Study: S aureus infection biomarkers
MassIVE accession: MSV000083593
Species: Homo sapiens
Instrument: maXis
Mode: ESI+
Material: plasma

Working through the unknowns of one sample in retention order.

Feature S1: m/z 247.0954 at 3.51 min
91.052; 9 = C7H7+ / 115.052; 17 = C9H7+ / 116.063; 7 / 120.086; 11 / 128.060; 55 /
131.049; 26 = C9H7O+ / 141.069; 100 = C11H9+ / 142.075; 70 / 143.080; 26 / 144.054; 16 /
159.044; 12 = C10H7O2+ (C4H8O2 lost) / 159.082; 46 / 160.077; 11 / 169.065; 34 = C12H9O+ (C2H6O3 lost) / 170.079; 7 /
186.063; 15 / 187.074; 33 = C12H11O2+ (C2H4O2 lost) / 201.093; 25 / 202.093; 9 / 215.069; 40 = C13H11O3+ (CH4O lost) /
216.068; 9
What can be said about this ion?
C14H15O4+; most likely C14H14O4 as [M+H]+. No structure assigned. (p = 0.80)

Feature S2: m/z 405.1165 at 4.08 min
153.067; 11 / 170.072; 5 / 178.988; 4 / 185.095; 100 = C13H13O+ / 186.101; 11 /
243.110; 3 / 359.254; 4
Which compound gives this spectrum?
C20H21O9+; most likely C20H20O9 as [M+H]+. No structure assigned. This scan alone may not settle the call. (p = 0.78).
Candidates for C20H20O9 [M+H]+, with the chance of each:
COc1ccc(C(=O)c2ccccc2)c(OC2OC(C(=O)O)C(O)C(O)C2O)c1 (in silico): 0.14
something else: 0.86

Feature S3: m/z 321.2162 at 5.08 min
83.083; 3 / 91.049; 3 / 105.073; 3 / 110.100; 3 / 111.073; 3 /
119.081; 4 / 121.088; 5 / 122.096; 100 = C8H12N+ / 123.098; 3 / 126.088; 4 /
131.071; 3 / 136.111; 17 = C9H14N+ / 137.101; 3 / 147.080; 9 = C10H11O+ / 164.109; 9 /
165.108; 3 / 185.096; 6 / 194.117; 7 = C11H16NO2+ / 196.132; 96 = C11H18NO2+ / 197.135; 10 /
198.142; 3 / 210.136; 3 / 247.178; 15 = C15H23N2O+ (C3H6O2 lost)
What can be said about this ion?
C18H29N2O3+; most likely C18H28N2O3 as [M+H]+. No structure assigned. (p = 0.84)

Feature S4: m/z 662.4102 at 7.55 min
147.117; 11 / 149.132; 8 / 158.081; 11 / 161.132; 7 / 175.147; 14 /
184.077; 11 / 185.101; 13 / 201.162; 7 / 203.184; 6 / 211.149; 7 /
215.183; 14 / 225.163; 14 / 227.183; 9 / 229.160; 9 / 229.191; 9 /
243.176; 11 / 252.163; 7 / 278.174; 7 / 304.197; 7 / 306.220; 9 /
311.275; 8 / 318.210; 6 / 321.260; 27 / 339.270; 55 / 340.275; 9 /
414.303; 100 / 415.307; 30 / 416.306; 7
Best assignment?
Small ions: 149.132 C11H17+.

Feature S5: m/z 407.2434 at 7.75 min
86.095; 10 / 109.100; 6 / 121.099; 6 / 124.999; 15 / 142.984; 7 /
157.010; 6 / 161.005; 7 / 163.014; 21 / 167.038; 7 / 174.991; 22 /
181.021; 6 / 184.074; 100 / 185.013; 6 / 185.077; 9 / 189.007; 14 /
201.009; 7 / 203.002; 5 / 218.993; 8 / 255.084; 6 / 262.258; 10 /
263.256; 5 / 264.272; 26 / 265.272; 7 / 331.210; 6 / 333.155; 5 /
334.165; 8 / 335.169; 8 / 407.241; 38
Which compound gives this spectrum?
Small ions: 86.095 C5H12N+.
